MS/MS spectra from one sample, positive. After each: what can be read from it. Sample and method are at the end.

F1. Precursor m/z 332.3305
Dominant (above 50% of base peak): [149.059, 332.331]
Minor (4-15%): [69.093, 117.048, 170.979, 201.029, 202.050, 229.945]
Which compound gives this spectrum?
Tentative composition C23H42N+. Much of the strong signal is not assigned to this ion. The spectrum may be mixed. Observed at 1721 s. CE 30.

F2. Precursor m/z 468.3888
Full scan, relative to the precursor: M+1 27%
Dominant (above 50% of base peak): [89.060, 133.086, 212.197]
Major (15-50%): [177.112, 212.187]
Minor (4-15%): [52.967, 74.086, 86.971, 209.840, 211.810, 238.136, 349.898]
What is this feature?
Ion C24H54NO7+, likely [M+NH4]+ of C24H50O7; structure open. Observed at 1723 s. CE 30.
Structure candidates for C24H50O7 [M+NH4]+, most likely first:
  Hexaethylene glycol monododecyl ether, CCCCCCCCCCCCOCCOCCOCCOCCOCCOCCO 0.36
  CCCCCCCCCCOCCOCCOCCOCCOCCOCCOCC 0.06
  other 0.58

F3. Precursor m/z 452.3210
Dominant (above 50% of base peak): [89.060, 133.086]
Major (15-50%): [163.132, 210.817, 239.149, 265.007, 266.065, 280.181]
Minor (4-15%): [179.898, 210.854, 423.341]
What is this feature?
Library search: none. Formula candidates: C22H46NO8+, score 0.76. The first would be C22H42O8 as [M+NH4]+. Under C22H46NO8+: main product ions: 239.149 C10H23O6+, 163.132 C8H19O3+, 133.086 C6H13O3+, 89.060 C4H9O2+. The spectrum may be mixed. Observed at 1721 s. CE 30.

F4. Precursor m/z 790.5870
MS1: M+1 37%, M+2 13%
Dominant (above 50% of base peak): [89.060 [C4H9O2+]]
Major (15-50%): [133.086 [C6H13O3+], 212.065, 212.078]
Minor (4-15%): [64.075, 87.045 [C4H7O2+], 147.137, 236.025 [C3H10NO11+], 371.084, 547.116, 644.852]
Best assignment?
Tentative composition C39H84NO14+. This spectrum alone may not be enough to confirm it. Observed at 1721 s. CE 30.
Structure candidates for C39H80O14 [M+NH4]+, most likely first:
  CCCCCCCCCCCCCOCCOCCOCCOCCOCCOCCOCCOCCOCCOCCOCCOCCOCCO 0.17
  CC(C)CCCCCCCCCCOCCOCCOCCOCCOCCOCCOCCOCCOCCOCCOCCOCCOCCO 0.03
  other 0.80

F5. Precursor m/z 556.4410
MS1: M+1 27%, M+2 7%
Dominant (above 50% of base peak): [89.060 [C4H9O2+], 133.086 [C6H13O3+]]
Minor (4-15%): [103.847, 115.986, 196.926, 328.903, 535.744]
What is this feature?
Ion C28H62NO9+, likely [M+NH4]+ of C28H58O9; structure open. Observed at 1725 s. CE 30.
Structure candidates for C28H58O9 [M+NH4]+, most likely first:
  Octaethylene glycol monododecyl ether, CCCCCCCCCCCCOCCOCCOCCOCCOCCOCCOCCOCCO 0.46
  CCCCCCOCCOCCOCCOCCOCCOCCOCCOCCOCCCCCC 0.10
  CCCCCCCOCCOCCOCCOCCOCCOCCOCCOCCOCCCCC 0.06
  other 0.38

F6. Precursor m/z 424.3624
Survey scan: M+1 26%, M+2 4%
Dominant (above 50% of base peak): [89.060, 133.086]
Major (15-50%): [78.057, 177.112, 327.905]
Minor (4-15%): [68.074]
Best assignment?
Likely Laureth-5, CCCCCCCCCCCCOCCOCCOCCOCCOCCO or a close isomer (C22H46O6, [M+NH4]+). Observed at 1725 s. CE 30.
Structure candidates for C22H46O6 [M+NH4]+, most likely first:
  Laureth-5, CCCCCCCCCCCCOCCOCCOCCOCCOCCO 0.33
  CCCCCCCCCCC(C)OCCOCCOCCOCCOCCO 0.06
  other 0.61

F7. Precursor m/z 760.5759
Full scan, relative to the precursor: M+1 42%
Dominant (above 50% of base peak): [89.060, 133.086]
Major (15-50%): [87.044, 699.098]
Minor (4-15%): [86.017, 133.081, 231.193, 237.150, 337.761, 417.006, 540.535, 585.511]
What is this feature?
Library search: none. Formula: undetermined. Low-mass fragments fit 133.086 C6H13O3+, 89.060 C4H9O2+, 87.044 C4H7O2+. Often a marker: 133.086 (polyethylene glycol unit), 89.060 (polyethylene glycol unit); isomers are possible. Observed at 1721 s. CE 30.

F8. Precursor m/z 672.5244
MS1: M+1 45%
Dominant (above 50% of base peak): [89.060 [C4H9O2+], 133.086 [C6H13O3+]]
Major (15-50%): [211.815, 211.828]
Minor (4-15%): [126.119, 211.834, 221.174, 234.230, 271.773, 283.145, 439.995, 556.648]
Annotation?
Ion C34H74NO11+, likely [M+NH4]+ of C34H70O11; structure open. Likely class: Organooxygen compounds. This scan alone may not settle the call. Observed at 1725 s. CE 30.
Structure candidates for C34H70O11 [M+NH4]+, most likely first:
  CCCCCCCCCCCCCCOCCOCCOCCOCCOCCOCCOCCOCCOCCOCCO 0.29
  CCCCCCCCCCCCOCCOCCOCCOCCOCCOCCOCCOCCOCCOCCOCC 0.05
  other 0.66

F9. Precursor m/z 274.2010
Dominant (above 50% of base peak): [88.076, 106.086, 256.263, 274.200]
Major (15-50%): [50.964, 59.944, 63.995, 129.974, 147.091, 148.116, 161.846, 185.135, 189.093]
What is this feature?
Tentative composition C14H28NO4+. This spectrum alone may not be enough to confirm it. The spectrum may be mixed. Observed at 1723 s. CE 30.

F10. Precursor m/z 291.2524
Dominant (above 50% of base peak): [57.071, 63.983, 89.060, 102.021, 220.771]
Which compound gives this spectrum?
Tentative composition C16H35O4+. The spectrum may be mixed. Observed at 1725 s. CE 30.

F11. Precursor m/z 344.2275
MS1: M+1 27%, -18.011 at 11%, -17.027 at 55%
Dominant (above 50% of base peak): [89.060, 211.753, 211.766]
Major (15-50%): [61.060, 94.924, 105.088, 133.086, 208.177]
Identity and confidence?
Tentative composition C14H34NO8+. Much of the strong signal is not assigned to this ion. Observed at 1724 s. CE 30.

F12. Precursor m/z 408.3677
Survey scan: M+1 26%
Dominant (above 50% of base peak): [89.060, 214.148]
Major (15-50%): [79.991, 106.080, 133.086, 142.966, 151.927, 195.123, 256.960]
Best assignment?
Tentative composition C22H50NO5+. This spectrum alone may not be enough to confirm it. Much of the strong signal is not assigned to this ion. Observed at 1723 s. CE 30.

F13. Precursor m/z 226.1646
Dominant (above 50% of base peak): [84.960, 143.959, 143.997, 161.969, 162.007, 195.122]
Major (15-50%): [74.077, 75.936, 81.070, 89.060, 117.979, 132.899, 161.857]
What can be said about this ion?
Tentative composition C9H24NO5+. This spectrum alone may not be enough to confirm it. Much of the strong signal is not assigned to this ion. The spectrum may be mixed. Observed at 1723 s. CE 30.

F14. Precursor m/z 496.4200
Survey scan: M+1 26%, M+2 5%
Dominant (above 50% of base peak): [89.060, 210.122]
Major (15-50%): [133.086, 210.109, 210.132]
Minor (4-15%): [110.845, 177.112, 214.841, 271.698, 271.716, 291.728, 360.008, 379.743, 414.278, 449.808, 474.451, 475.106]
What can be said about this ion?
Tentative composition C26H58NO7+. This spectrum alone may not be enough to confirm it. Observed at 1720 s. CE 30.
Structure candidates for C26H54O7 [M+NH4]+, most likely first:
  3,6,9,12,15,18-Hexaoxadotriacontan-1-ol, CCCCCCCCCCCCCCOCCOCCOCCOCCOCCOCCO 0.20
  CCCCCCCCCCCCC(C)OCCOCCOCCOCCOCCOCCO (in silico) 0.03
  other 0.77

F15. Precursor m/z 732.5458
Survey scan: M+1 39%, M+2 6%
Dominant (above 50% of base peak): [89.060 [C4H9O2+], 133.086 [C6H13O3+]]
Minor (4-15%): [68.959, 116.890, 177.112 [C8H17O4+], 198.023, 334.754, 448.495, 648.954]
Best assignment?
[M+NH4]+ of C36H74O13; a weak lead is CCCCCCCCCCCCOCCOCCOCCOCCOCCOCCOCCOCCOCCOCCOCCOCCO or something close to it. Likely class: Organooxygen compounds. Observed at 1725 s. CE 30.
Structure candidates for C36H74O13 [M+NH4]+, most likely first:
  CCCCCCCCCCCCOCCOCCOCCOCCOCCOCCOCCOCCOCCOCCOCCOCCO 0.34
  CCCCCCCCCCCCC(O)COCCOCCOCCOCCOCCOCCOCCOCCOCCOCCOCCO 0.03
  other 0.63

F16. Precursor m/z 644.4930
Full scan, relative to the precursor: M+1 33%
Dominant (above 50% of base peak): [89.060 [C4H9O2+], 133.086 [C6H13O3+]]
Major (15-50%): [212.793, 212.805]
Minor (4-15%): [56.936, 161.858, 177.112 [C8H17O4+], 223.990, 480.273, 619.993]
What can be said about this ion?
Ion C32H70NO11+, likely [M+NH4]+ of C32H66O11; structure open. This scan alone may not settle the call. Observed at 1721 s. CE 30.
Structure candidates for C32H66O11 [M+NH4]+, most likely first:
  CCCCCCCCCCCCOCCOCCOCCOCCOCCOCCOCCOCCOCCOCCO 0.29
  other 0.71

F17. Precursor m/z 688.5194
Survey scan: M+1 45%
Dominant (above 50% of base peak): [89.060 [C4H9O2+], 133.086 [C6H13O3+], 211.893]
Minor (4-15%): [52.910, 94.951, 179.974, 233.070, 255.001, 622.199]
Best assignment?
Tentative composition C34H74NO12+. Observed at 1724 s. CE 30.
Structure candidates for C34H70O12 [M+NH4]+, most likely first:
  CCCCCCCCCCCCOCCOCCOCCOCCOCCOCCOCCOCCOCCOCCOCCO 0.22
  other 0.78

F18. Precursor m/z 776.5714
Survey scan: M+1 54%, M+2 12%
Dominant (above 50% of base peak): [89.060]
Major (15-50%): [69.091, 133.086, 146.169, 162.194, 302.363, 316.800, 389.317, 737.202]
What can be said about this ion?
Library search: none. Formula: undetermined. Low-mass fragments fit 133.086 C6H13O3+, 89.060 C4H9O2+. Often a marker: 133.086 (polyethylene glycol unit), 89.060 (polyethylene glycol unit); isomers are possible. Observed at 1721 s. CE 30.

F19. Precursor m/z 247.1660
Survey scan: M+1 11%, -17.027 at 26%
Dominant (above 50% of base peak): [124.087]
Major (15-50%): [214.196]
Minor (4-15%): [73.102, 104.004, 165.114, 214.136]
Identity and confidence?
The ion at 124.087 would be the monomer if this is a proton-bound dimer. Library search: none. Formula: undetermined. Low-mass fragments fit 165.114 C8H13N4+, 124.087 C6H10N3+. Observed at 1725 s. CE 30.

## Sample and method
Instrument: Thermo Q Exactive HF-X Orbitrap
Study design: Lipidomics of plasma lipoprotein fractions separated by size exclusion chromatography from transgenic mice carrying human PNPLA3 I148M or wild-type PNPLA3. The aim is to compare triglyceride abundance across VLDL fractions to assess VLDL secretion differences.
Preparation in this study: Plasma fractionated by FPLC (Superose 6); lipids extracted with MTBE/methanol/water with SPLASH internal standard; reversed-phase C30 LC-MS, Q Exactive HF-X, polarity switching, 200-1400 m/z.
This injection: method: reversed phase C30, polarity switching; run type: pooled QC; chromatography: Reversed phase; Thermo Accucore C30 (150 x 2.1 mm, 2.6 µm); sample source: Plasma VLDL Fraction
Dataset: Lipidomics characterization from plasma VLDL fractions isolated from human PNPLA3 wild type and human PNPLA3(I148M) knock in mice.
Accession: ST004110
